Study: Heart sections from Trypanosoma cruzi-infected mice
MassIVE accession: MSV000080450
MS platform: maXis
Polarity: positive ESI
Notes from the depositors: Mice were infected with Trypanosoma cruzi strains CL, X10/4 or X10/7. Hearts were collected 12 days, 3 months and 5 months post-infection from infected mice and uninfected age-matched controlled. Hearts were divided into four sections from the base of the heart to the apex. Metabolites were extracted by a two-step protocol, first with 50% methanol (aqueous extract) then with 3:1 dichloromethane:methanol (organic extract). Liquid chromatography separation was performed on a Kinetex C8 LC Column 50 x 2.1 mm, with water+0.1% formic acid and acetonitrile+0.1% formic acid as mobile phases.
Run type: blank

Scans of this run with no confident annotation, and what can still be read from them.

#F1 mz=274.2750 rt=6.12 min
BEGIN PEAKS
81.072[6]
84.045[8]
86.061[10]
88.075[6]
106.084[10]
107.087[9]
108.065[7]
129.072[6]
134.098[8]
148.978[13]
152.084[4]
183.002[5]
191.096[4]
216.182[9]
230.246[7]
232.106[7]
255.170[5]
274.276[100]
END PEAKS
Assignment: The ion is C16H36NO2+. This scan alone may not settle the call.

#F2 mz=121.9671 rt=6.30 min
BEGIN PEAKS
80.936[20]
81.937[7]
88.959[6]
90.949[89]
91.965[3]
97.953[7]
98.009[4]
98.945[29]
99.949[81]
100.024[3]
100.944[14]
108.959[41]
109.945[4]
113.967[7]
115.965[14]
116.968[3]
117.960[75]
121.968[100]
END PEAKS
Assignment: Likely inorganic or metal-containing ion.

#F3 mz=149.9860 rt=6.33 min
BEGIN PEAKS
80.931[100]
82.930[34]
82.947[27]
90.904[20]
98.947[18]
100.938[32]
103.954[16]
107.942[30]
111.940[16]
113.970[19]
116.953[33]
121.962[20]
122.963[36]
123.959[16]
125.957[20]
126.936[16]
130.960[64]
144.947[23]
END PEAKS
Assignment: No confident match or formula.

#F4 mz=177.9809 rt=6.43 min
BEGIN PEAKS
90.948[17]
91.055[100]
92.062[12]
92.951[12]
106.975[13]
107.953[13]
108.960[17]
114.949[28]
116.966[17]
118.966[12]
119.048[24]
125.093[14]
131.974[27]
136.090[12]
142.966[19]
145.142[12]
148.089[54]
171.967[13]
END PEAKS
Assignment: Losses from the precursor: CH2O2 to 131.974.

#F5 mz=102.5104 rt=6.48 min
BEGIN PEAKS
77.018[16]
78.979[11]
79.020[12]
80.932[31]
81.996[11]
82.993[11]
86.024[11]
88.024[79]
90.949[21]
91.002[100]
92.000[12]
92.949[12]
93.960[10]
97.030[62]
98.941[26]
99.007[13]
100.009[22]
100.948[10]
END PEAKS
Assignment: No confident match or formula.

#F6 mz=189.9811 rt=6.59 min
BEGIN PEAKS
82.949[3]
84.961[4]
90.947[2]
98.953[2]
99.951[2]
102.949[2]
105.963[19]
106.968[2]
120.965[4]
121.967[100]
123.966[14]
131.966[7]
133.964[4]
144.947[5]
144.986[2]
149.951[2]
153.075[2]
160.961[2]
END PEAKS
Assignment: Likely inorganic or metal-containing ion.

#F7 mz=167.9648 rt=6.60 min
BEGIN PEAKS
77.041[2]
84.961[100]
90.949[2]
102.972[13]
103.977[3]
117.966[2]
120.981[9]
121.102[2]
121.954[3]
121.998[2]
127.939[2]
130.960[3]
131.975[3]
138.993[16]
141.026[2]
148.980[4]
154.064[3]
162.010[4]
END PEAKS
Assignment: Likely inorganic or metal-containing ion.

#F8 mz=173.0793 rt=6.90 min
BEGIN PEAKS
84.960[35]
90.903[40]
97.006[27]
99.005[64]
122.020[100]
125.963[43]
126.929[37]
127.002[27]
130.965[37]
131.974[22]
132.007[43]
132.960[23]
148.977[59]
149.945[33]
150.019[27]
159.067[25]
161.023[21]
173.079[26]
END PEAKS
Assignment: Ion formula probably C8H13O4+. This spectrum alone may not be enough to confirm it. Some main peaks are unassigned, so the spectrum may be mixed.

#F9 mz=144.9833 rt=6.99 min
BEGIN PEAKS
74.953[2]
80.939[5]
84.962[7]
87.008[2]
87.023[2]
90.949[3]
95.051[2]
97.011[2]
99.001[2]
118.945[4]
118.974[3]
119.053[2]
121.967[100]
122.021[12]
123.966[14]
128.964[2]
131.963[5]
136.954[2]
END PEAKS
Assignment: Ion formula probably C5H2N2NaS+. This spectrum alone may not be enough to confirm it. Some main peaks are unassigned, so the spectrum may be mixed.
